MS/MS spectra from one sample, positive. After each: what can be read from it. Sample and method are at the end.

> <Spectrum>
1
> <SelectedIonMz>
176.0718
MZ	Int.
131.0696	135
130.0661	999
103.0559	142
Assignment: [M+H]+ of C10H9NO2; best candidate, uncertain: Indole-3-acetic acid, O=C(O)Cc1c[nH]c2ccccc12. This scan alone may not settle the call. Confidence 0.53. Observed at 3.3 min.
Structure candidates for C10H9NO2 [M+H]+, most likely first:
- Indole-3-acetic acid, O=C(O)Cc1c[nH]c2ccccc12, p=53%
- not listed, p=47%

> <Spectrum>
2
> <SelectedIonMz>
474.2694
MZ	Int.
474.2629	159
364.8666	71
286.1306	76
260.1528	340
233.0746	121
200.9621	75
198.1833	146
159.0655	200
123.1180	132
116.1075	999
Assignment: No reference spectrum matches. Formula: undetermined. Small ions: 123.1180 C9H15+. Observed at 3.5 min.

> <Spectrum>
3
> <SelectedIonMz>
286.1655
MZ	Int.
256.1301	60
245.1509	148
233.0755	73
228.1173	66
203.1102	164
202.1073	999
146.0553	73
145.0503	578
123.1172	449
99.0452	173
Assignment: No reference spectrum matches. Formula: undetermined. Small ions: 123.1172 C9H15+, 99.0452 C5H7O2+. Observed at 3.5 min.

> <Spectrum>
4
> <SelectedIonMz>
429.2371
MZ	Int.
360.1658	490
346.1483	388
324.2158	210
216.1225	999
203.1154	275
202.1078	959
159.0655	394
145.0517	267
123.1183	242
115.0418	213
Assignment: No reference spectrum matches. Formula: undetermined. Small ions: 123.1183 C9H15+. Observed at 3.7 min.

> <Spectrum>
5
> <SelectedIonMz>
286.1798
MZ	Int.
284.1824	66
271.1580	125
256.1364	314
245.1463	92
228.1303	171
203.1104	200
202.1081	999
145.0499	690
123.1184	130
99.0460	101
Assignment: Likely formula C18H23NO2 ([M+H]+, ion C18H24NO2+). Much of the strong signal is not assigned to this ion. Observed at 3.8 min.

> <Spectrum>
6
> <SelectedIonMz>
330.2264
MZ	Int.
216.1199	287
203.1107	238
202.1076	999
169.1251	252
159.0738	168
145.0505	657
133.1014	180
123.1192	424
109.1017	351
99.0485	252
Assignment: Tentative composition C17H32NO5+. Confidence 0.78. Observed at 3.8 min.

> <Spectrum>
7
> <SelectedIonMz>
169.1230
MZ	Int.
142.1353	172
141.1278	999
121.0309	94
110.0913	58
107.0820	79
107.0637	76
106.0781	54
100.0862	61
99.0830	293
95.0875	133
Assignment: Likely formula C10H16O2 ([M+H]+, ion C10H17O2+). Confidence 0.70. Observed at 4.2 min.
Structure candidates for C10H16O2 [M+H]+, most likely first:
- 3,6-dimethyl-octahydro-1-benzofuran-2-one, CC1CCC2C(C1)OC(=O)C2C, p=16%
- 2,6-dimethylhepta-1,5-dien-1-yl formate, CC(C)=CCCC(C)=COC=O, p=3%
- not listed, p=81%

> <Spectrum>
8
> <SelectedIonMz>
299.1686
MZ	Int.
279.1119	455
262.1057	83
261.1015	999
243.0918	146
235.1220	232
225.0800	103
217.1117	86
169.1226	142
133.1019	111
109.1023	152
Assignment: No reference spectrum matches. Formula: undetermined. Small ions: 133.1019 C10H13+, 109.1023 C8H13+. Observed at 4.5 min.

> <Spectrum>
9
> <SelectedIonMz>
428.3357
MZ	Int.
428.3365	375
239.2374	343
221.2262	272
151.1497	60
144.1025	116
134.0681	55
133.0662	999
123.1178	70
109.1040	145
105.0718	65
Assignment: Tentative composition C24H46NO5+. This spectrum alone may not be enough to confirm it. Confidence 0.62. Observed at 5.1 min.

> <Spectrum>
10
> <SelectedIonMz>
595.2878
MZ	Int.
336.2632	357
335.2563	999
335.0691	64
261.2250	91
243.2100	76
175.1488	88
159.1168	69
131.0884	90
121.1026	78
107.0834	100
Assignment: Ion formula C27H48O12P+; adduct and structure open. Observed at 5.3 min.

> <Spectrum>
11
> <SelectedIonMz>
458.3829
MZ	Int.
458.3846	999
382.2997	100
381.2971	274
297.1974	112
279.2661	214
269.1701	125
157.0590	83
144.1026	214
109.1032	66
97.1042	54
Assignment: Tentative composition C26H52NO5+. Observed at 5.5 min.

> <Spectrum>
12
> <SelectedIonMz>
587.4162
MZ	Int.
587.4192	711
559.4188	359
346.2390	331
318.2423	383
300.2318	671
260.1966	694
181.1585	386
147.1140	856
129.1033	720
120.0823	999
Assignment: Likely formula C33H54N4O5 ([M+H]+, ion C33H55N4O5+). Confidence 0.84. Observed at 5.7 min.

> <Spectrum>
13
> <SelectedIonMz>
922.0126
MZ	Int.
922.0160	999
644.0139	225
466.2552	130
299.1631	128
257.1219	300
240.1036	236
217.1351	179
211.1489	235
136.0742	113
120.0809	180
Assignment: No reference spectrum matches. Formula: undetermined. Small ions: 120.0809 C8H10N+. Possible markers: 120.0809 (phenylalanine immonium). Observed at 5.9 min.

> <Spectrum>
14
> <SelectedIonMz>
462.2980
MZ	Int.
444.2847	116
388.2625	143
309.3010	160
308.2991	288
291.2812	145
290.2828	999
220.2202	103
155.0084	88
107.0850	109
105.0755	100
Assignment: Tentative composition C23H45NO6P+. This spectrum alone may not be enough to confirm it. Observed at 5.9 min.

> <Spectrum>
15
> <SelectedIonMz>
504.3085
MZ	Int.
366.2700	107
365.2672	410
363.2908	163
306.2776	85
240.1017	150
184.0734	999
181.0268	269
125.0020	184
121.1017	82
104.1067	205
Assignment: Tentative composition C25H47NO7P+. This scan alone may not settle the call. Confidence 0.77. Observed at 6.0 min.

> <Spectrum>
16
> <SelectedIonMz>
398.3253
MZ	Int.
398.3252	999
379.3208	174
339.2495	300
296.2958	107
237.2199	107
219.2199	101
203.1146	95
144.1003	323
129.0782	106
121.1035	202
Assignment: Tentative composition C23H44NO4+. Observed at 6.0 min.

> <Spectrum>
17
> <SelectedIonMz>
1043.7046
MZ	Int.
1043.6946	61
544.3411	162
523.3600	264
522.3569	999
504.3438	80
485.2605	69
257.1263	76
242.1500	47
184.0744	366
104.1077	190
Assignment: Ion formula C52H105N2O14P2+; adduct and structure open. Much of the strong signal is not assigned to this ion. Observed at 6.2 min.

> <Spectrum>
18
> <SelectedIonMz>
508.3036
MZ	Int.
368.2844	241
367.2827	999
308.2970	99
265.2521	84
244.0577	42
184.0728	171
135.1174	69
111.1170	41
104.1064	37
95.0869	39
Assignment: Ion formula C24H47NO8P+; adduct and structure open. Observed at 6.3 min.

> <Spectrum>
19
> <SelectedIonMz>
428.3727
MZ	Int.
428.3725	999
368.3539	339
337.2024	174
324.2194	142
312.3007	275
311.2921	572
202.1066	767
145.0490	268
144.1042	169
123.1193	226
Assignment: Ion formula C25H50NO4+; adduct and structure open. Observed at 6.9 min.

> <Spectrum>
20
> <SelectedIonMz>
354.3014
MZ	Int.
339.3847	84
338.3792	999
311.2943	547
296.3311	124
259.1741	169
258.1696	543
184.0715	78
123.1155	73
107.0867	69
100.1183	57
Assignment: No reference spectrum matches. Formula: undetermined. Small ions: 107.0867 C8H11+. Observed at 7.1 min.

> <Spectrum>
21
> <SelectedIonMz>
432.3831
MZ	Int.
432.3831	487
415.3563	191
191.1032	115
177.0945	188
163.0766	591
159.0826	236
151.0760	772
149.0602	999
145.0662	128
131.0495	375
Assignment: Tentative composition C28H50NO2+. Confidence 0.82. Observed at 7.1 min.

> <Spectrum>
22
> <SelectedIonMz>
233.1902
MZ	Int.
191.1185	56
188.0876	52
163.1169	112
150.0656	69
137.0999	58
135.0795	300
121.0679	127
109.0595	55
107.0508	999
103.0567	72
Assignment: Tentative composition C16H25O+. This spectrum alone may not be enough to confirm it. Confidence 0.84. Observed at 7.5 min.

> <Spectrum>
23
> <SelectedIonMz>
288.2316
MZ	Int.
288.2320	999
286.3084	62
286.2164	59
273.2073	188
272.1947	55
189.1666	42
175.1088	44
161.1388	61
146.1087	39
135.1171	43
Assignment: Tentative composition C19H30NO+. Observed at 7.7 min.

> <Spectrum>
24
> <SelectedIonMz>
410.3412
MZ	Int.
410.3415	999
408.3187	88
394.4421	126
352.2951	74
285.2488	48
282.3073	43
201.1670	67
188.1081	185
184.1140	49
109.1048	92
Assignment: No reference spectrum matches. Formula: undetermined. Observed at 9.1 min.

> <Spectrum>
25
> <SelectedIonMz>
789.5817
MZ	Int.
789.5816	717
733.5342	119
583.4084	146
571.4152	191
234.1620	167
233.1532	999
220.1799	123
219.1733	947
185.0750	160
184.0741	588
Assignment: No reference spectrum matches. Formula: undetermined. Observed at 9.2 min.

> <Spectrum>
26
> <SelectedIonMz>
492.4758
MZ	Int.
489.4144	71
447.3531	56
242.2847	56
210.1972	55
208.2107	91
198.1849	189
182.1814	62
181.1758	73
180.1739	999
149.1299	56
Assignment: Ion formula C32H62NO2+; adduct and structure open. This scan alone may not settle the call. Observed at 9.3 min.

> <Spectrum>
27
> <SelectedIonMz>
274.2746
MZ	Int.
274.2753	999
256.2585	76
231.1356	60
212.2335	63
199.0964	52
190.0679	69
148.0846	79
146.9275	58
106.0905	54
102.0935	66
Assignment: Tentative composition C16H36NO2+. Observed at 9.5 min.

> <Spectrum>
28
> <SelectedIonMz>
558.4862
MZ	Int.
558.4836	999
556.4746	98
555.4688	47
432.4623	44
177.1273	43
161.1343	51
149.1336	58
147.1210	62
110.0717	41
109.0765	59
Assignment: Ion formula C34H65NNaO3+; adduct and structure open. Another ion of the same compound would help confirm this. Observed at 9.6 min.

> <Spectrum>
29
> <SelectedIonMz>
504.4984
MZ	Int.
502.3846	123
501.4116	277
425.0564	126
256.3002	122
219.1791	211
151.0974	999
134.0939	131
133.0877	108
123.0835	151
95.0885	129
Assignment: [M+NH4]+ of C30H62O4; a weak lead is 1-[2-[2-(2-dodecoxyethoxy)ethoxy]ethoxy]dodecane, CCCCCCCCCCCCOCCOCCOCCOCCCCCCCCCCCC or something close to it. Observed at 9.8 min.

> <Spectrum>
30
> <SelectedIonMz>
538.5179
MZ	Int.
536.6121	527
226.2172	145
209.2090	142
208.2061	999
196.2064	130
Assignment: Tentatively the lipid Cer 34:1;O2 (C34H67NO3, [M+H]+). Confidence 0.67. Observed at 9.9 min.

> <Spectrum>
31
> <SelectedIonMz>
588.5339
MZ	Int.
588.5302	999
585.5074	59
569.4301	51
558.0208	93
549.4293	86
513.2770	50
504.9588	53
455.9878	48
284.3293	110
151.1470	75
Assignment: Ion formula C36H71NNaO3+; adduct and structure open. Another ion of the same compound would help confirm this. Observed at 10.6 min.

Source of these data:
Sample origin: Trachymyrmex septentrionalis
Mass spectrometer: maXis
Sample: method: C18 reversed phase, ESI positive, maXis Q-TOF; material: ants; extract: dichloromethane:methanol 2:1
Dataset: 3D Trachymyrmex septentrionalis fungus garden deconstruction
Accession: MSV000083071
